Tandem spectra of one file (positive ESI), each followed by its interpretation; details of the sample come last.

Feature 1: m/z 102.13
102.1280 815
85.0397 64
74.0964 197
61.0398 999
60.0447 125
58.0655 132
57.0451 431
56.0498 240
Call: Fragments with one fitting formula: 58.0655 C3H8N+. Elutes at 698 s.

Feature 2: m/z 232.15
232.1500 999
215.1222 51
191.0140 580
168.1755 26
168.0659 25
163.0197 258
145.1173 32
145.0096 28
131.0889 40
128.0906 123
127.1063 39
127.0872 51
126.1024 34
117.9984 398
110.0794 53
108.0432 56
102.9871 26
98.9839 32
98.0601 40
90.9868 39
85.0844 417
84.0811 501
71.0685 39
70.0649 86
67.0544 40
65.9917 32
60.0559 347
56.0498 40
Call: Fragments with one fitting formula: 84.0811 C5H10N+, 56.0498 C3H6N+. Often a marker: 84.0811 (lysine or pipecolate immonium); isomers are possible. Elutes at 698 s.

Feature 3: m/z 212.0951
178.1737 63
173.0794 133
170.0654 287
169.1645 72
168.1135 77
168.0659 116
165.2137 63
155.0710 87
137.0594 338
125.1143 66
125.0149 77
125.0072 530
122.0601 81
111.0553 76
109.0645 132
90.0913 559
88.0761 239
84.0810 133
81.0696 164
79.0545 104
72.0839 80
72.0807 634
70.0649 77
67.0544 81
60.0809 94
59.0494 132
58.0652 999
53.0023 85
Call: Fragments with one fitting formula: 90.0913 C4H12NO+, 88.0761 C4H10NO+, 84.0810 C5H10N+, 81.0696 C6H9+, 79.0545 C6H7+, 72.0807 C4H10N+, 70.0649 C4H8N+, 67.0544 C5H7+, 60.0809 C3H10N+, 59.0494 C3H7O+, 58.0652 C3H8N+. Elutes at 698 s.

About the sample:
Organism or sample type: Homo sapiens
Mass spectrometer: Q Exactive
Extract: chloroform/methanol/water (1:3:1)
Material: urine
Clinical group: resistant hypertension patients
Smoking: Smoker
Method: pHILIC, Q Exactive, positive mode MS/MS
Title: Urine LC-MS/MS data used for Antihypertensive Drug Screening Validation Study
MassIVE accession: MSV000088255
